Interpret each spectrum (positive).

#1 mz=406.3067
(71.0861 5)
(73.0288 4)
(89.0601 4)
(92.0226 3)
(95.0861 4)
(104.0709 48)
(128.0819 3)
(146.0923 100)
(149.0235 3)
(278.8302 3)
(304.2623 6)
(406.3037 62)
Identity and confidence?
By mass alone: 146.0923 C5H12N3O2+, 104.0709 C4H10NO2+. Candidate ion formulas, none certain: C23H40N3O3+ (82% of fragment height). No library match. Eluted at 225 s.

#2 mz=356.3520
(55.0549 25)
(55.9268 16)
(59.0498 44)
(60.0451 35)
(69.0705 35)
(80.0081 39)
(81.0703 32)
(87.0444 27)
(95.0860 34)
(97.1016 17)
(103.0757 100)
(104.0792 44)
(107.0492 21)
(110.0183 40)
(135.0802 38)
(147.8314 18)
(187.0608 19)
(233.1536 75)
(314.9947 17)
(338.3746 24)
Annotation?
Tentative composition C22H46NO2+. Eluted at 229 s.

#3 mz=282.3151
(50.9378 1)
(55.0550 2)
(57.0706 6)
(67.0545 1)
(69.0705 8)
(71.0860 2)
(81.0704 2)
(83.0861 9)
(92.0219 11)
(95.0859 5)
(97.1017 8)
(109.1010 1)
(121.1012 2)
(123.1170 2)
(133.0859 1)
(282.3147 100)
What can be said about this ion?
The ion is C19H40N+. Estimated probability 1.00. Eluted at 231 s.
Peak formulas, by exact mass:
- m/z 55.0550 C4H7+
- m/z 57.0706 C4H9+
- m/z 67.0545 C5H7+
- m/z 69.0705 C5H9+
- m/z 71.0860 C5H11+
- m/z 81.0704 C6H9+
- m/z 83.0861 C6H11+
- m/z 95.0859 C7H11+
- m/z 97.1017 C7H13+
- m/z 109.1010 C8H13+
- m/z 123.1170 C9H15+
- m/z 282.3147 precursor

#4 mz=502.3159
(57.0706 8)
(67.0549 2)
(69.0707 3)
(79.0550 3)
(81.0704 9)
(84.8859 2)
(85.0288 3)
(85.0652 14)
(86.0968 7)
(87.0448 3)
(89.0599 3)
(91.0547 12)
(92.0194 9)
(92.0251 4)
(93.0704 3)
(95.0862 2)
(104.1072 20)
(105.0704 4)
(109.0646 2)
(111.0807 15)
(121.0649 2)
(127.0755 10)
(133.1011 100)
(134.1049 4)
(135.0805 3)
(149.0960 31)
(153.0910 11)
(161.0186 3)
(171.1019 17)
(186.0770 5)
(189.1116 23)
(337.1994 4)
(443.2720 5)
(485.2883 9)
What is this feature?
Likely CCCc1ccc(C2OC(C(O)CO)C3OC(c4ccc(CCC)cc4)OC(CCC)C3O2)cc1 (C29H40O6, [M+NH4]+). Estimated probability 0.78. Eluted at 231 s.
Peak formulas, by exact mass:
- m/z 57.0706 C4H9+
- m/z 81.0704 C6H9+
- m/z 85.0652 C5H9O+
- m/z 91.0547 C7H7+ benzyl/tropylium
- m/z 111.0807 C7H11O+
- m/z 127.0755 C7H11O2+
- m/z 133.1011 C10H13+
- m/z 149.0960 C10H13O+
- m/z 153.0910 C9H13O2+
- m/z 171.1019 C9H15O3+
- m/z 186.0770 C8H12NO4+
- m/z 189.1116 C9H17O4+
Possible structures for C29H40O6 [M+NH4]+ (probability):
- CCCc1ccc(C2OC(C(O)CO)C3OC(c4ccc(CCC)cc4)OC(CCC)C3O2)cc1: 0.78
- none of these: 0.22

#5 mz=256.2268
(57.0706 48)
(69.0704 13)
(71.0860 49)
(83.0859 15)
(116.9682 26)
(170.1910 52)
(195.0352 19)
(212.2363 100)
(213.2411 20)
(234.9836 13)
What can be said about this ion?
Likely formula C15H29NO2 ([M+H]+, ion C15H30NO2+). Eluted at 246 s.

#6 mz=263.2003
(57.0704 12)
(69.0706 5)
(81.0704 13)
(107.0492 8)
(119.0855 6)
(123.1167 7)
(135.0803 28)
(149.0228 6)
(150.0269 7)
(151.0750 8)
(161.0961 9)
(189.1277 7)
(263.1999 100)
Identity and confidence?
Likely formula C17H26O2 ([M+H]+, ion C17H27O2+). Estimated probability 0.78. Eluted at 250 s.
Peak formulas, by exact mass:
- m/z 57.0704 C4H9+
- m/z 69.0706 C5H9+
- m/z 81.0704 C6H9+
- m/z 107.0492 C7H7O+
- m/z 119.0855 C9H11+
- m/z 123.1167 C9H15+
- m/z 135.0803 C9H11O+
- m/z 151.0750 C9H11O2+
- m/z 161.0961 C11H13O+
- m/z 189.1277 C13H17O+ (loss of C4H10O)
- m/z 263.1999 precursor

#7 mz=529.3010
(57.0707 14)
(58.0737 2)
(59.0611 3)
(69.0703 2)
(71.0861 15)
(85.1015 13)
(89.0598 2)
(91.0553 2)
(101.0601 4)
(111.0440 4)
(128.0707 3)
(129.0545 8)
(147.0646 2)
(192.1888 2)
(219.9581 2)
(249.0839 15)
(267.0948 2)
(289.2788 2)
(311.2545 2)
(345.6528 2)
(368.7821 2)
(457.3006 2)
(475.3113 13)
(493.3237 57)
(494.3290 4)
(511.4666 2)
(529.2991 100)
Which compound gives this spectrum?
By mass alone: 129.0545 C6H9O3+, 128.0707 C6H10NO2+, 111.0440 C6H7O2+, 101.0601 C5H9O2+, 85.1015 C6H13+, 71.0861 C5H11+, 59.0611 C2H7N2+. No formula scored well. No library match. Eluted at 262 s.

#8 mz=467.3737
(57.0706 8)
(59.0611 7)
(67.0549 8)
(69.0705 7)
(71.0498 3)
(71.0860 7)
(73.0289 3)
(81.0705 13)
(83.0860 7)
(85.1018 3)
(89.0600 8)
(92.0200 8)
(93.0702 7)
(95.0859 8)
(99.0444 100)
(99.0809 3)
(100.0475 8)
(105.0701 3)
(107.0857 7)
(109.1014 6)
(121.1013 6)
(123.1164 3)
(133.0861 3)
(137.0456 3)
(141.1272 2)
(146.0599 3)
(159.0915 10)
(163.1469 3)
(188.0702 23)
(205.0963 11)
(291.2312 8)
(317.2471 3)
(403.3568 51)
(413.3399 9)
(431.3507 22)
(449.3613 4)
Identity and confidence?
Tentative composition C28H51O5+. This scan alone may not settle the call. Estimated probability 0.75. Eluted at 271 s.
Peak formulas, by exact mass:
- m/z 57.0706 C4H9+
- m/z 67.0549 C5H7+
- m/z 69.0705 C5H9+
- m/z 71.0860 C5H11+
- m/z 81.0705 C6H9+
- m/z 83.0860 C6H11+
- m/z 93.0702 C7H9+
- m/z 95.0859 C7H11+
- m/z 99.0444 C5H7O2+
- m/z 107.0857 C8H11+
- m/z 109.1014 C8H13+
- m/z 121.1013 C9H13+
- m/z 403.3568 C27H47O2+ (loss of CH2O2 + H2O)

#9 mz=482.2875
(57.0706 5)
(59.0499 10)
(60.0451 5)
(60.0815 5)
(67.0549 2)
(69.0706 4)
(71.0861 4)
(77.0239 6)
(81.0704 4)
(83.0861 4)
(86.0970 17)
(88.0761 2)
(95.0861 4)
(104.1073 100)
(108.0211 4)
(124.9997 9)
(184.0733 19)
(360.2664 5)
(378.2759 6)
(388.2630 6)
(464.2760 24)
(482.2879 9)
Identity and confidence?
Tentatively the lipid LPC 14:1;O (C22H44NO8P, [M+H]+). Estimated probability 0.51. Eluted at 280 s.
Peak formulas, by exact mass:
- m/z 57.0706 C4H9+
- m/z 59.0499 C3H7O+
- m/z 60.0451 C2H6NO+
- m/z 60.0815 C3H10N+
- m/z 71.0861 C5H11+
- m/z 77.0239 C2H5O3+
- m/z 86.0970 C5H12N+
- m/z 104.1073 C5H14NO+
- m/z 124.9997 C2H6O4P+
- m/z 184.0733 C5H15NO4P+
- m/z 360.2664 C19H39NO3P+
- m/z 388.2630 C20H39NO4P+ (loss of C2H6O4)
- m/z 482.2879 precursor

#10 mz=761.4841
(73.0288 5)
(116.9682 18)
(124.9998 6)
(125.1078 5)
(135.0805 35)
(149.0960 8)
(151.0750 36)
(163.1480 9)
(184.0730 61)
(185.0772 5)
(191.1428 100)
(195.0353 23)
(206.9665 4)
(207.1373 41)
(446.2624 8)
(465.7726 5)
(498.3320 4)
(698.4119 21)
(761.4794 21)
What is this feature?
By mass alone: 163.1480 C12H19+, 149.0960 C10H13O+, 135.0805 C9H11O+, 125.1078 C7H13N2+. No formula scored well. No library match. Eluted at 326 s.

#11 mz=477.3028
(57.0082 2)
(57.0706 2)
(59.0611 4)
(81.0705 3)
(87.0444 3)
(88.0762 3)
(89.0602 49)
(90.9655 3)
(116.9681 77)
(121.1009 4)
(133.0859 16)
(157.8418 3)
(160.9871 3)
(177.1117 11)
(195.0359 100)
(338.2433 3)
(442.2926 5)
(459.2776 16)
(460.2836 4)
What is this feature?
By mass alone: 133.0859 C6H13O3+, 89.0602 C4H9O2+. No formula scored well. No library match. Eluted at 331 s.

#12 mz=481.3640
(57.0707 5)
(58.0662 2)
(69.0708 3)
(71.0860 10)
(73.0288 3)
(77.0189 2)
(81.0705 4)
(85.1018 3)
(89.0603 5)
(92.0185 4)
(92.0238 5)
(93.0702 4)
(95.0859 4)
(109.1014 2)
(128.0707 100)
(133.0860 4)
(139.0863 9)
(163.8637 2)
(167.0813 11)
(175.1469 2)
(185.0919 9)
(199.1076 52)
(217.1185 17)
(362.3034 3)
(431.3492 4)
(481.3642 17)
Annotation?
Tentative composition C30H50NaO3+. Another ion of the same compound would help confirm this. Much of the strong signal is not assigned to this ion. Eluted at 352 s.

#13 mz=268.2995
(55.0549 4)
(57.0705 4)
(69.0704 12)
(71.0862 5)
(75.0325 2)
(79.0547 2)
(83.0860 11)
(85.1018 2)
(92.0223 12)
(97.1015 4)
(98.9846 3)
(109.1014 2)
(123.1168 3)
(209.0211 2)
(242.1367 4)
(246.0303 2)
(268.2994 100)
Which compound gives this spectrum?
The ion is C18H38N+. Estimated probability 1.00. Eluted at 374 s.
Peak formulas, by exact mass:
- m/z 55.0549 C4H7+
- m/z 57.0705 C4H9+
- m/z 69.0704 C5H9+
- m/z 71.0862 C5H11+
- m/z 83.0860 C6H11+
- m/z 85.1018 C6H13+
- m/z 97.1015 C7H13+
- m/z 109.1014 C8H13+
- m/z 123.1168 C9H15+
- m/z 268.2994 precursor

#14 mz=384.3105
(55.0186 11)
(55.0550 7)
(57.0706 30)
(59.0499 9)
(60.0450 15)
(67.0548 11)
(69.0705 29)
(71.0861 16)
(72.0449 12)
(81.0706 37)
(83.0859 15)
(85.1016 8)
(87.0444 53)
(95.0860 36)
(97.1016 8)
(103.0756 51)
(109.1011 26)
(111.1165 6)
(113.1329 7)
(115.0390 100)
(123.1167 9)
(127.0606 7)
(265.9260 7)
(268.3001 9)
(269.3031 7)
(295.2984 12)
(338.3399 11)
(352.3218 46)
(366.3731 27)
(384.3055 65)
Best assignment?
Candidate ion formulas, none certain: C22H42NO4+ (76% of fragment height). The first would be C22H41NO4 as [M+H]+. Under C22H42NO4+: assigned ions: 268.3001 C18H38N+, 123.1167 C9H15+, 115.0390 C5H7O3+, 113.1329 C8H17+, 111.1165 C8H15+, 109.1011 C8H13+, 103.0756 C5H11O2+, 97.1016 C7H13+, 95.0860 C7H11+, 87.0444 C4H7O2+, 85.1016 C6H13+, 83.0859 C6H11+, 81.0706 C6H9+, 72.0449 C3H6NO+, 71.0861 C5H11+, 69.0705 C5H9+, 67.0548 C5H7+, 60.0450 C2H6NO+, 59.0499 C3H7O+, 57.0706 C4H9+, 55.0550 C4H7+, 55.0186 C3H3O+. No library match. Eluted at 375 s.

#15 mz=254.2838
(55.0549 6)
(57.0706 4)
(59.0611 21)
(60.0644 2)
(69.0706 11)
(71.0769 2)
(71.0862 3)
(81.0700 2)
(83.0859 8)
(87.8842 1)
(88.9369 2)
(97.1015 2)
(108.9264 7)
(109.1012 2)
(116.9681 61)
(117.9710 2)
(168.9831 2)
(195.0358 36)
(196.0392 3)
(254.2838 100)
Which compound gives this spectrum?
By mass alone: 83.0859 C6H11+, 71.0862 C5H11+, 69.0706 C5H9+, 55.0549 C4H7+. No formula scored well. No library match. Eluted at 376 s.

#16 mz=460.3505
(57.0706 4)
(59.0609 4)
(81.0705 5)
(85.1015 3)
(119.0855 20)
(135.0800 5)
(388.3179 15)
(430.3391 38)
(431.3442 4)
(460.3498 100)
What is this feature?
By mass alone: 119.0855 C9H11+, 85.1015 C6H13+, 81.0705 C6H9+, 59.0609 C2H7N2+. No formula scored well. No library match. Eluted at 396 s.

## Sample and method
Organism or sample type: Homo sapiens
Acquired on: Q-Exactive MS
Study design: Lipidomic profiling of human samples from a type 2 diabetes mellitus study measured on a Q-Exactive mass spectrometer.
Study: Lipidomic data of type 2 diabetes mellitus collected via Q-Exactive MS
